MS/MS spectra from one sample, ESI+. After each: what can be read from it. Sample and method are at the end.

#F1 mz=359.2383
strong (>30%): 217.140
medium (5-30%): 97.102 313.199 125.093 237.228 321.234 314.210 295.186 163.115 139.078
Precursor loses C2H6O to 313.199. Fragments with one fitting formula: 97.102 C7H13+. Eluted at 346 s.

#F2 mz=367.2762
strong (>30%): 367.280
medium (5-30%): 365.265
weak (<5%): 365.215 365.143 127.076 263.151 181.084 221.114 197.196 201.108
Best ion formula, uncertain: C20H40NaO4+. Another ion of the same compound would help confirm this. Eluted at 392 s.

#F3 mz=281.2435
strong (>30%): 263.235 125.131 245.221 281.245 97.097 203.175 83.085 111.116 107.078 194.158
Best ion formula, uncertain: C18H33O2+. Some main peaks are unassigned, so the spectrum may be mixed. Eluted at 370 s.

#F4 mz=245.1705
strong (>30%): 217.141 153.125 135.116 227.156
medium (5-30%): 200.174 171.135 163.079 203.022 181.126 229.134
Precursor loses C2H4 to 217.141. Eluted at 307 s.

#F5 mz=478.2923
strong (>30%): 443.265 [C23H39O8+] 227.124 245.139 [C12H21O5+] 273.168 [C14H25O5+]
medium (5-30%): 228.134 444.267 171.100 [C9H15O3+] 478.295 305.189 199.135 [C11H19O3+]
Best ion formula, uncertain: C23H44NO9+. Another ion of the same compound would help confirm this. Eluted at 318 s.

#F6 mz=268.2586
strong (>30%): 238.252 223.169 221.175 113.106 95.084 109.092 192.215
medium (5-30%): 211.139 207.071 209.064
Precursor loses CH2O to 238.252. Eluted at 313 s.

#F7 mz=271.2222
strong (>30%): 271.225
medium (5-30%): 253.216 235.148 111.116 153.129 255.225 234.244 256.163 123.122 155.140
Best ion formula, uncertain: C16H31O3+. This scan alone may not settle the call. Eluted at 356 s.

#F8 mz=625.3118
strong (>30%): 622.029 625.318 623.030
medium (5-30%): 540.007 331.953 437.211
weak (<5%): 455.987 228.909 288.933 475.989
Ion formula C30H50NaO12+; adduct and structure open. Another ion of the same compound would help confirm this. Some main peaks are unassigned, so the spectrum may be mixed. Eluted at 318 s.

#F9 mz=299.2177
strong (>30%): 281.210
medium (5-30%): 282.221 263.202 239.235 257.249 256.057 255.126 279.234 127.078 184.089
Tentative formulas, best first: C17H31O4+ 0.67. If right, neutral C17H30O4, [M+H]+. If C17H31O4+: fragment formulas: 281.210 C17H29O3+, 263.202 C17H27O2+. Precursor loses H2O to 281.210. Eluted at 321 s.

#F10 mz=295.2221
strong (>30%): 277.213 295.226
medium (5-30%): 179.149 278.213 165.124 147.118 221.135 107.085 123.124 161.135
Ion formula C18H31O3+; adduct and structure open. This scan alone may not settle the call. Eluted at 367 s.

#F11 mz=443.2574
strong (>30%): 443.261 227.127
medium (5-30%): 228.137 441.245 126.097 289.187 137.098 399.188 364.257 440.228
Best ion formula, uncertain: C23H39O8+. Another ion of the same compound would help confirm this. Eluted at 318 s.

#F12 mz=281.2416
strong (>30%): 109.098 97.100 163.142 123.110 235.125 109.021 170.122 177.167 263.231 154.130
Not annotated. Eluted at 332 s.

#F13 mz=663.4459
strong (>30%): 663.454 [C42H64O4P+ precursor] 495.264 [C30H40O4P+] 607.395 [C38H56O4P+] 439.203 [C26H32O4P+]
medium (5-30%): 551.329 [C34H48O4P+] 383.140 [C22H24O4P+] 496.270 327.079 552.337 608.394
[M+H]+ of C42H63O4P, probably Tris(2,4-di-tert-butylphenyl)phosphate, CC(C)(C)c1ccc(OP(=O)(Oc2ccc(C(C)(C)C)cc2C(C)(C)C)Oc2ccc(C(C)(C)C)cc2C(C)(C)C)c(C(C)(C)C)c1. Class: Organic phosphoric acids and derivatives. Eluted at 589 s.
Chance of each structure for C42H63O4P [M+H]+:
  Tris(2,4-di-tert-butylphenyl)phosphate, CC(C)(C)c1ccc(OP(=O)(Oc2ccc(C(C)(C)C)cc2C(C)(C)C)Oc2ccc(C(C)(C)C)cc2C(C)(C)C)c(C(C)(C)C)c1: 0.82
  something else: 0.18

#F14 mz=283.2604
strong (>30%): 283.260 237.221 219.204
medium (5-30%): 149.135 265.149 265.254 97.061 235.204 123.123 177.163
Precursor loses H2O to 265.254, C2H6O to 237.221. Eluted at 417 s.

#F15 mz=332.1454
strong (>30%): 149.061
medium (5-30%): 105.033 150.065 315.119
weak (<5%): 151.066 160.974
Tentative formulas, best first: C14H26N3O2S2+ 0.08. Eluted at 329 s.

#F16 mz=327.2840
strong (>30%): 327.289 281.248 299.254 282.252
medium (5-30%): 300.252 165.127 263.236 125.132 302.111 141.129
Precursor loses C2H4 to 299.254. Fragments with one fitting formula: 125.132 C9H17+. Eluted at 393 s.

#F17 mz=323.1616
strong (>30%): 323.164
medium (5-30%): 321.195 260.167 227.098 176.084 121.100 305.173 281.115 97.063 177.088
Best ion formula, uncertain: C19H24NaO3+. Another ion of the same compound would help confirm this. Eluted at 320 s.

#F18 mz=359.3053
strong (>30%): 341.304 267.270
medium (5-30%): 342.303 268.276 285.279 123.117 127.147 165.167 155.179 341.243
Fragments with one fitting formula: 155.179 C11H23+, 127.147 C9H19+. Eluted at 463 s.

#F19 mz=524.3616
strong (>30%): 524.369 [C26H55NO7P+ precursor] 184.072 [C5H15NO4P+]
medium (5-30%): 104.109 [C5H14NO+]
weak (<5%): 341.296 522.339 97.100 [C7H13+] 337.271 185.072 342.304 [C20H40NO3+] 199.034
Best ion formula, uncertain: C26H55NO7P+. This scan alone may not settle the call. Eluted at 390 s.

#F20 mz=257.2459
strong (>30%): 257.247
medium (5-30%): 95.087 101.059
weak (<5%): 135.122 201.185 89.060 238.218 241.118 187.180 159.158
Likely formula C16H32O2 ([M+H]+, ion C16H33O2+). Eluted at 453 s.

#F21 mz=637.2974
strong (>30%): 637.301 581.250 337.026
medium (5-30%): 393.085 582.252 240.056 339.024 525.178 526.180 277.188
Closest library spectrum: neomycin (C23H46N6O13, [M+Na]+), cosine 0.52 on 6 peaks; too weak to name it. Eluted at 443 s.

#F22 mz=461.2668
strong (>30%): 227.128 [C12H19O4+] 443.264 [C23H39O8+] 245.140 [C12H21O5+]
medium (5-30%): 273.167 171.101 [C9H15O3+] 444.267 125.097 [C8H13O+] 228.131 189.112 [C9H17O4+] 397.219 [C21H33O7+]
Likely formula C23H40O9 ([M+H]+, ion C23H41O9+). Eluted at 319 s.

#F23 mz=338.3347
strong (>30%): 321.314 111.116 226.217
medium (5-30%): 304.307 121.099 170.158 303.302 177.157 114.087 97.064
Precursor loses H2O + NH3 to 303.302. Fragments with one fitting formula: 111.116 C8H15+. Eluted at 497 s.

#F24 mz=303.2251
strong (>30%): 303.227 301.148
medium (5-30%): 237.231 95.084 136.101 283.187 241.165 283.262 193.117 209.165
Best ion formula, uncertain: C18H32NaO2+. Another ion of the same compound would help confirm this. Some main peaks are unassigned, so the spectrum may be mixed. Eluted at 434 s.

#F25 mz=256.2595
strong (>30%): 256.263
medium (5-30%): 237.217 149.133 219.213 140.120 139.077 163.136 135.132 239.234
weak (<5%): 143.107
Precursor loses NH3 to 239.234. Eluted at 424 s.

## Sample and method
Species: Mus musculus
Mass spectrometer: maXis
Preparation in this study: Mouse samples and SA113 culture extracts (EtOAc/CHCl3 or MeOH) analysed by LC-MS on a maXis qTOF instrument.
Run details: group: G1
Study: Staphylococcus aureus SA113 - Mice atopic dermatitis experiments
